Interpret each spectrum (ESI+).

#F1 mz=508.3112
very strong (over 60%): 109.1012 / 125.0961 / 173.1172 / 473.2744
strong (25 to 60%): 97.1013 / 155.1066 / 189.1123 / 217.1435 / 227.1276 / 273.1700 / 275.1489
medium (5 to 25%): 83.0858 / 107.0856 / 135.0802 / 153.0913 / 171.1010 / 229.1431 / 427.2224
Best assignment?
Losses from the precursor: H2O + NH3 to 473.2744. C24H46NO10+; most likely C24H42O10 as [M+NH4]+. No structure assigned. (p = 0.86). It comes off at 4.9 min.

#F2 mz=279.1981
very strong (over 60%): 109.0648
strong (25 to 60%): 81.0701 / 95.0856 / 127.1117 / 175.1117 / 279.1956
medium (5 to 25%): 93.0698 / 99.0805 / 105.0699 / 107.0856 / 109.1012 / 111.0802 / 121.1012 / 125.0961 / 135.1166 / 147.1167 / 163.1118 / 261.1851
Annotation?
Best ion formula, uncertain: C17H27O3+. (p = 0.80). It comes off at 4.8 min.

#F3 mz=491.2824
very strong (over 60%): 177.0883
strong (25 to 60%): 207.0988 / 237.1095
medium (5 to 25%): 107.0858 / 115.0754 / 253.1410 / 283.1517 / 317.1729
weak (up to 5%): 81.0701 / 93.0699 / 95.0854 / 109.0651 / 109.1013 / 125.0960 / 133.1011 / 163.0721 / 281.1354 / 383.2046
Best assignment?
By mass alone: 115.0754 C6H11O2+, 107.0858 C8H11+. It comes off at 4.9 min.

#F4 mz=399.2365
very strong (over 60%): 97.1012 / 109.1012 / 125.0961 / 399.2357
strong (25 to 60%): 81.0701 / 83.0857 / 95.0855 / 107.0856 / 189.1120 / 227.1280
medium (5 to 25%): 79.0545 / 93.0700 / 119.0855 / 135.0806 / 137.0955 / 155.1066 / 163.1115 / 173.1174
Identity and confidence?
Fragments: 189.1120 C9H17O4+, 109.1012 C8H13+, 97.1012 C7H13+. C21H35O7+; most likely C21H34O7 as [M+H]+. No structure assigned. (p = 0.72). It comes off at 4.9 min.

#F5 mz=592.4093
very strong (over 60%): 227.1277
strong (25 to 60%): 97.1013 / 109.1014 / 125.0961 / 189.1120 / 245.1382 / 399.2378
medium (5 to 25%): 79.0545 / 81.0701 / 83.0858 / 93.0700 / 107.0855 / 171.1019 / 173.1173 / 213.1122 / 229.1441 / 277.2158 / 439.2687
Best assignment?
By mass alone: 109.1014 C8H13+, 97.1013 C7H13+, 83.0858 C6H11+. It comes off at 4.8 min.

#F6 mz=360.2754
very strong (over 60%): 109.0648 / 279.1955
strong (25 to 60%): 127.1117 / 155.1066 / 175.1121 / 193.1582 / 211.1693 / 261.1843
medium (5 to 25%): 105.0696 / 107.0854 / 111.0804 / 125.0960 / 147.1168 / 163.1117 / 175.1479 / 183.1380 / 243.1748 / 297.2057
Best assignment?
By mass alone: 155.1066 C9H15O2+, 127.1117 C8H15O+, 109.0648 C7H9O+. Ranked ion formulas (unconfirmed): C19H38NO5+ (97% of fragment height). It comes off at 4.9 min.

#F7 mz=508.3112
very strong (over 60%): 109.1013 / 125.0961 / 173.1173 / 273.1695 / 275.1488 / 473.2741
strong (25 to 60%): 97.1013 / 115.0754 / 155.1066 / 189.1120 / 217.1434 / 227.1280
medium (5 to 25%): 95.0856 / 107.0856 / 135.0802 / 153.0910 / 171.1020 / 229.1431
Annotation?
Losses from the precursor: H2O + NH3 to 473.2741. Peaks explained: 275.1488 C13H23O6+, 273.1695 C14H25O5+, 173.1173 C9H17O3+. C24H46NO10+; most likely C24H42O10 as [M+NH4]+. No structure assigned. (p = 0.86). It comes off at 4.8 min.

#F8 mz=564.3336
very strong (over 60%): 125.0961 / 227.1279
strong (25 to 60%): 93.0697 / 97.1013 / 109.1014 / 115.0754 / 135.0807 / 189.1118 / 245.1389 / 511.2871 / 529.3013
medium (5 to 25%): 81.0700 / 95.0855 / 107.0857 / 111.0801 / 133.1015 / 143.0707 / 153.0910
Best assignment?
By mass alone: 115.0754 C6H11O2+, 109.1014 C8H13+, 97.1013 C7H13+. Ranked ion formulas (unconfirmed): C34H46NO6+ (91% of fragment height). It comes off at 4.8 min.

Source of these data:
Species named by the depositors: Homo sapiens
Acquired on: Q Exactive
Extract: ethanol
Setting: house
Material: surface swab
Data set: Homechem LCMS data
Keywords: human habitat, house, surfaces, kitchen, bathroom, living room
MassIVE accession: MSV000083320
